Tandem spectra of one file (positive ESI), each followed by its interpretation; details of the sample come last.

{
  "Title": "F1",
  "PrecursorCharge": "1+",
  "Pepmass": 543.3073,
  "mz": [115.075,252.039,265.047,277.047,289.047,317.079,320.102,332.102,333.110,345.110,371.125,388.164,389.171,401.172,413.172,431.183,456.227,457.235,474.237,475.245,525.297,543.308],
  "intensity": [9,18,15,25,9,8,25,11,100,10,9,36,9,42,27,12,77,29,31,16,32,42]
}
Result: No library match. Candidate ion formulas, none certain: C28H48O8P+, score 0.70; C33H44NaO5+, score 0.17. The first would be C28H47O8P as [M+H]+. Under C28H48O8P+: peaks explained: 525.297 C28H46O7P+, 475.245 C23H40O8P+, 457.235 C23H38O7P+, 431.183 C20H32O8P+, 413.172 C20H30O7P+, 401.172 C19H30O7P+, 389.171 C18H30O7P+, 371.125 C17H24O7P+, 345.110 C15H22O7P+, 333.110 C14H22O7P+, 317.079 C13H18O7P+, 289.047 C11H14O7P+, 277.047 C10H14O7P+, 265.047 C9H14O7P+, 115.075 C6H11O2+. Mass differences fit H2O to 525.297, C5H8 to 475.245. Eluted at 7.7 min.

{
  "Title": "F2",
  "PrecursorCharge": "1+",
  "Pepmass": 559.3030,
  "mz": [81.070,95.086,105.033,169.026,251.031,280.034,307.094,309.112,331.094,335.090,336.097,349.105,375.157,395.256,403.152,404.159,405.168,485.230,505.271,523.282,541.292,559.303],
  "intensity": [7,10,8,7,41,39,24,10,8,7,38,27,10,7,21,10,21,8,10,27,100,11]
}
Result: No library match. Candidate ion formulas, none certain: C33H44NaO6+, score 0.71; C30H48KO7+, score 0.16. The first would be C33H44O6 as [M+Na]+. Under C33H44NaO6+: assigned ions: 541.292 C33H42NaO5+, 485.230 C29H34NaO5+, 405.168 C23H26NaO5+, 403.152 C23H24NaO5+, 395.256 C24H36NaO3+, 375.157 C22H24NaO4+, 349.105 C19H18NaO5+, 335.090 C18H16NaO5+, 331.094 C19H16NaO4+, 309.112 C19H17O4+, 307.094 C17H16NaO4+, 251.031 C13H8NaO4+, 169.026 C9H6NaO2+, 105.033 C7H5O+, 95.086 C7H11+, 81.070 C6H9+. Mass differences fit H2O to 541.292, 2 H2O to 523.282, 3 H2O to 505.271. Eluted at 7.9 min.

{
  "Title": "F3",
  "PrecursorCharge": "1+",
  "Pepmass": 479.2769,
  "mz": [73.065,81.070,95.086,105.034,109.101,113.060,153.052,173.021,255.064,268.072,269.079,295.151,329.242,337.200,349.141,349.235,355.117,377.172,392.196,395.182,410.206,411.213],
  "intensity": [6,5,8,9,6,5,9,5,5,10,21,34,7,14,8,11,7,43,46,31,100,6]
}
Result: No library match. Candidate ion formulas, none certain: C28H40NaO5+, score 0.18. By mass alone: 113.060 C6H9O2+, 109.101 C8H13+, 95.086 C7H11+, 81.070 C6H9+, 73.065 C4H9O+. Eluted at 7.9 min.

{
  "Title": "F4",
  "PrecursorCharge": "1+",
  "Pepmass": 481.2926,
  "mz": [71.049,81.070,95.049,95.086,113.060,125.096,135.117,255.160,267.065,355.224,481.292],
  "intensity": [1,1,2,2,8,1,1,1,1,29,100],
  "ann": ["C4H7O+","","C6H7O+","C7H11+","C6H9O2+","C8H13O+","","","","C21H32NaO3+ loss of C7H10O2","C28H42NaO5+ precursor"]
}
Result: Ion C28H42NaO5+, likely [M+Na]+ of C28H42O5; structure open. Eluted at 7.8 min.

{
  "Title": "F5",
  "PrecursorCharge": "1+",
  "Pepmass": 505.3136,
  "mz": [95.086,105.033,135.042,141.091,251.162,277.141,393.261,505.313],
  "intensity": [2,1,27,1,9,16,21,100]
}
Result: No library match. Candidate ion formulas, none certain: C27H46NaO7+, score 0.60. The first would be C27H46O7 as [M+Na]+. Under C27H46NaO7+: fragments: 393.261 C21H38NaO5+, 277.141 C14H22NaO4+, 251.162 C13H24NaO3+, 141.091 C8H13O2+, 135.042 C6H8NaO2+, 95.086 C7H11+. Eluted at 7.9 min.

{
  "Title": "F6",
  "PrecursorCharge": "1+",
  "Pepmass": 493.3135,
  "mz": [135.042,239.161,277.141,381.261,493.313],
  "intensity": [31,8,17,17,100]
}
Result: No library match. Candidate ion formulas, none certain: C26H46NaO7+, score 0.51. The first would be C26H46O7 as [M+Na]+. Under C26H46NaO7+: fragments: 381.261 C20H38NaO5+, 277.141 C14H22NaO4+, 239.161 C12H24NaO3+, 135.042 C6H8NaO2+. Eluted at 7.9 min.

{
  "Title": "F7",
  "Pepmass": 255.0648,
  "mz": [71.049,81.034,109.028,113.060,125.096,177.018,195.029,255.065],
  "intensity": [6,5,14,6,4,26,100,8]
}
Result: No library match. No formula scored well. Mass differences fit C6H6 to 177.018. By mass alone: 113.060 C6H9O2+, 109.028 C6H5O2+, 71.049 C4H7O+. Eluted at 8.0 min.

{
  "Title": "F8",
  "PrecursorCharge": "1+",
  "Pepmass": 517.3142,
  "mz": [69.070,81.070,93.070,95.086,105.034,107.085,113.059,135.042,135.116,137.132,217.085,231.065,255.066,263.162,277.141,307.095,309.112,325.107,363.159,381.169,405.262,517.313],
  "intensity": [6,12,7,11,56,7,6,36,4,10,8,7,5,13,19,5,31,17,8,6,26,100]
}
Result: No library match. No formula scored well. By mass alone: 137.132 C10H17+, 135.116 C10H15+, 113.059 C6H9O2+, 107.085 C8H11+, 95.086 C7H11+, 93.070 C7H9+, 81.070 C6H9+, 69.070 C5H9+. Eluted at 7.9 min.

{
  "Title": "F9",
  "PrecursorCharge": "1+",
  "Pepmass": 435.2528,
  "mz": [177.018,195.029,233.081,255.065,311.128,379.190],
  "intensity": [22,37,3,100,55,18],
  "ann": ["C9H5O4+","","","C15H11O4+ loss of C13H24","C19H19O4+ loss of C9H16","C24H27O4+ loss of C4H8"]
}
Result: Ion C28H35O4+, likely [M+H]+ of C28H34O4; structure open. Eluted at 7.9 min.

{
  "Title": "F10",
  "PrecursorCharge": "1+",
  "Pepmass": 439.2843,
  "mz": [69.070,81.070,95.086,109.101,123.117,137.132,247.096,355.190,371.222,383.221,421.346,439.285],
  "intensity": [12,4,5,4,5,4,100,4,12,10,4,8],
  "ann": ["C5H9+","C6H9+","C7H11+","","C9H15+","","C14H15O4+ loss of C14H24","","C23H31O4+ loss of C5H8","C24H31O4+ loss of C4H8","","C28H39O4+ precursor"]
}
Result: Ion C28H39O4+, likely [M+H]+ of C28H38O4; structure open. Eluted at 7.9 min.

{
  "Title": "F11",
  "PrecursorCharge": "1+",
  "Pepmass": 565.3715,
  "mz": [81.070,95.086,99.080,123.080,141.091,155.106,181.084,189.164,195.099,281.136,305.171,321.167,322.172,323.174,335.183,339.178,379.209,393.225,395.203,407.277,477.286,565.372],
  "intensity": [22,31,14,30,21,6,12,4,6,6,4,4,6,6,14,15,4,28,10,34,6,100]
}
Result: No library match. Candidate ion formulas, none certain: C30H54NaO8+, score 0.17. By mass alone: 155.106 C9H15O2+, 141.091 C8H13O2+, 123.080 C8H11O+, 99.080 C6H11O+, 95.086 C7H11+, 81.070 C6H9+. Eluted at 7.9 min.

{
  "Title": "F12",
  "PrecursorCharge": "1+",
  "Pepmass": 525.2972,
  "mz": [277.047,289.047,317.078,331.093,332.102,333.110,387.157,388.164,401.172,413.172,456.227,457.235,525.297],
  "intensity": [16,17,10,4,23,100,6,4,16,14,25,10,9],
  "ann": ["C15H10NaO4+","C16H10NaO4+","C18H14NaO4+","","C19H17NaO4+•","C19H18NaO4+ loss of C14H24","C23H24NaO4+ loss of C10H18","","C24H26NaO4+ loss of C9H16","C25H26NaO4+ loss of C8H16","C28H33NaO4+•","C28H34NaO4+ loss of C5H8","C33H42NaO4+ precursor"]
}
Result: Ion C33H42NaO4+, likely [M+Na]+ of C33H42O4; structure open. Eluted at 8.0 min.
Structure candidates for C33H42O4 [M+Na]+, most likely first: Nemorosone, CC(C)=CCC1=C(O)C2(CC=C(C)C)CC(CC=C(C)C)C(C)(C)C(C(=O)c3ccccc3)(C1=O)C2=O (0.07); 7-epiclusianone, CC(C)=CCC1CC2(CC=C(C)C)C(=O)C(C(=O)c3ccccc3)=C(O)C(CC=C(C)C)(C2=O)C1(C)C (0.04); none of these (0.89)

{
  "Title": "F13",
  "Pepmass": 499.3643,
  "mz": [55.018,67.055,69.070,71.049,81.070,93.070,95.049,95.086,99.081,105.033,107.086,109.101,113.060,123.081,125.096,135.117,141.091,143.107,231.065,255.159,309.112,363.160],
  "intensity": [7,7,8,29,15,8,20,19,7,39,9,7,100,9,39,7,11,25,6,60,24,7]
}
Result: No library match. Candidate ion formulas, none certain: C28H51O7+, score 0.29. By mass alone: 143.107 C8H15O2+, 141.091 C8H13O2+, 135.117 C10H15+, 125.096 C8H13O+, 123.081 C8H11O+, 113.060 C6H9O2+, 109.101 C8H13+, 107.086 C8H11+, 99.081 C6H11O+, 95.086 C7H11+, 95.049 C6H7O+, 93.070 C7H9+, 81.070 C6H9+, 71.049 C4H7O+, 69.070 C5H9+, 67.055 C5H7+, 55.018 C3H3O+. Eluted at 7.8 min.

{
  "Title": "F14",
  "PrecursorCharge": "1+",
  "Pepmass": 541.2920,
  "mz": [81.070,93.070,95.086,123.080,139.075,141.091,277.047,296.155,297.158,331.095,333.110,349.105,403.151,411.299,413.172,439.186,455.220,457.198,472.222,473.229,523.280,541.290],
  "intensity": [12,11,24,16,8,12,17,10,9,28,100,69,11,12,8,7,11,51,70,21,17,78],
  "ann": ["C6H9+","C7H9+","C7H11+","C8H11O+","C8H11O2+","C8H13O2+","C15H10NaO4+","","","C19H16NaO4+","C19H18NaO4+","C19H18NaO5+ loss of C14H24","C23H24NaO5+ loss of C10H18","","C25H26NaO4+ loss of C8H16O","","","C27H30NaO5+ loss of C6H12","C28H33NaO5+•","C28H34NaO5+ loss of C5H8","","C33H42NaO5+ precursor"]
}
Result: Ion C33H42NaO5+, likely [M+Na]+ of C33H42O5; structure open. Another ion of the same compound would help confirm this. Eluted at 7.8 min.

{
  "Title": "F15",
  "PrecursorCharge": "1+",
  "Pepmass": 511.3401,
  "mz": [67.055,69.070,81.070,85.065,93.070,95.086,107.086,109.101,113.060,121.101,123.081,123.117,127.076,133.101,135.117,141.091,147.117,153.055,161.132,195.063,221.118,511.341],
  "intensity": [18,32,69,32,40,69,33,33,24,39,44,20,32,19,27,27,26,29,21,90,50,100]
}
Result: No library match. No formula scored well. By mass alone: 161.132 C12H17+, 153.055 C8H9O3+, 147.117 C11H15+, 141.091 C8H13O2+, 135.117 C10H15+, 133.101 C10H13+, 127.076 C7H11O2+, 123.117 C9H15+, 123.081 C8H11O+, 113.060 C6H9O2+, 109.101 C8H13+, 107.086 C8H11+, 95.086 C7H11+, 93.070 C7H9+, 85.065 C5H9O+, 81.070 C6H9+, 69.070 C5H9+, 67.055 C5H7+. Eluted at 7.7 min.

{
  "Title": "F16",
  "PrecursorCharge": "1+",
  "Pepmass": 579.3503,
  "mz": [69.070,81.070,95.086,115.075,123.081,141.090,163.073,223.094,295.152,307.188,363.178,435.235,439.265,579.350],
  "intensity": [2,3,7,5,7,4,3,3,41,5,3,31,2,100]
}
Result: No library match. Candidate ion formulas, none certain: C30H52NaO9+, score 0.33. By mass alone: 123.081 C8H11O+, 115.075 C6H11O2+, 95.086 C7H11+, 81.070 C6H9+, 69.070 C5H9+. Eluted at 7.9 min.

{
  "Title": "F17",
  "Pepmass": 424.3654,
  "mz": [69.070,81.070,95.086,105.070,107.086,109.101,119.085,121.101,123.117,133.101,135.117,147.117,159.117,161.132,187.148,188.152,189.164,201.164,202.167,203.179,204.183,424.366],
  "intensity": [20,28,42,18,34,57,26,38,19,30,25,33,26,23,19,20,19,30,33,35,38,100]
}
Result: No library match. No formula scored well. By mass alone: 161.132 C12H17+, 159.117 C12H15+, 147.117 C11H15+, 135.117 C10H15+, 133.101 C10H13+, 123.117 C9H15+, 119.085 C9H11+, 109.101 C8H13+, 107.086 C8H11+, 105.070 C8H9+, 95.086 C7H11+, 81.070 C6H9+, 69.070 C5H9+. Eluted at 7.8 min.

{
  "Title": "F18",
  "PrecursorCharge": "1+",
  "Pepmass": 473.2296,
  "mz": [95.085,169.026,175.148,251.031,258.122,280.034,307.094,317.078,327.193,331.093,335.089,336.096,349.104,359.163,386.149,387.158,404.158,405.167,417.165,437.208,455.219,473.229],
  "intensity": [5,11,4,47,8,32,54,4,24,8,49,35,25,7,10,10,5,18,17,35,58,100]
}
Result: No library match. Candidate ion formulas, none certain: C23H38O8P+, score 0.58; C28H34NaO5+, score 0.28. The first would be C23H37O8P as [M+H]+. Under C23H38O8P+: main product ions: 455.219 C23H36O7P+, 437.208 C23H34O6P+, 405.167 C18H30O8P+, 387.158 C18H28O7P+, 359.163 C17H28O6P+, 349.104 C14H22O8P+, 335.089 C13H20O8P+, 331.093 C14H20O7P+, 327.193 C14H32O6P+, 317.078 C13H18O7P+, 307.094 C12H20O7P+, 251.031 C8H12O7P+, 175.148 C13H19+, 169.026 C4H10O5P+, 95.085 C7H11+. Mass differences fit H2O to 455.219, 2 H2O to 437.208, C5H8 to 405.167. Eluted at 7.7 min.

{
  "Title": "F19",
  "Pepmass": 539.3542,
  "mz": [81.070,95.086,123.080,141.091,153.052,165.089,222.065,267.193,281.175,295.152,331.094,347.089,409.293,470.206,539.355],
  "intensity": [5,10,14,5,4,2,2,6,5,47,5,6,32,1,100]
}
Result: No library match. No formula scored well. By mass alone: 141.091 C8H13O2+, 123.080 C8H11O+, 95.086 C7H11+, 81.070 C6H9+. Eluted at 7.8 min.

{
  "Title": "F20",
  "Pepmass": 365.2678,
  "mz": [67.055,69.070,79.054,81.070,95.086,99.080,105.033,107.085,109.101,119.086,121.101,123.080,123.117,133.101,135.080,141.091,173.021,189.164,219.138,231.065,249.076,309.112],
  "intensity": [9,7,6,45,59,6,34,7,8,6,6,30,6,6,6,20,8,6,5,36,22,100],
  "ann": ["C5H7+","C5H9+","C6H7+","C6H9+","C7H11+","C6H11O+","C7H5O+","C8H11+","C8H13+","C9H11+","","C8H11O+","C9H15+","C10H13+","C9H11O+","C8H13O2+","","C14H21+ loss of C8H16O4","C14H19O2+ loss of C8H18O2","","",""]
}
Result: The ion is C22H37O4+. Eluted at 7.7 min.

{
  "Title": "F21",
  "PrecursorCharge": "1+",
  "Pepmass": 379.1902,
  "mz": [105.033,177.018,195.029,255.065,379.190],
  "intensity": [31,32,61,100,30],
  "ann": ["C7H5O+","C9H5O4+","","C15H11O4+ loss of C9H16","C24H27O4+ precursor"]
}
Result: Ion formula probably C24H27O4+. Eluted at 7.7 min.

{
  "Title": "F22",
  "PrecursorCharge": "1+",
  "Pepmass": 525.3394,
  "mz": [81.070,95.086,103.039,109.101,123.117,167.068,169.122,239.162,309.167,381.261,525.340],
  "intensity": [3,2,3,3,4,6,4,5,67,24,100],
  "ann": ["C6H9+","","C4H7O3+","","C9H15+","C7H12NaO3+","C10H17O2+","C12H24NaO3+","C15H26NaO5+","C20H38NaO5+ loss of C7H12O3","C27H50NaO8+ precursor"]
}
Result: Ion formula probably C27H50NaO8+. Another ion of the same compound would help confirm this. Eluted at 7.9 min.

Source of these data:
Source given for the study: environmental samples
Acquired on: Q Exactive
Study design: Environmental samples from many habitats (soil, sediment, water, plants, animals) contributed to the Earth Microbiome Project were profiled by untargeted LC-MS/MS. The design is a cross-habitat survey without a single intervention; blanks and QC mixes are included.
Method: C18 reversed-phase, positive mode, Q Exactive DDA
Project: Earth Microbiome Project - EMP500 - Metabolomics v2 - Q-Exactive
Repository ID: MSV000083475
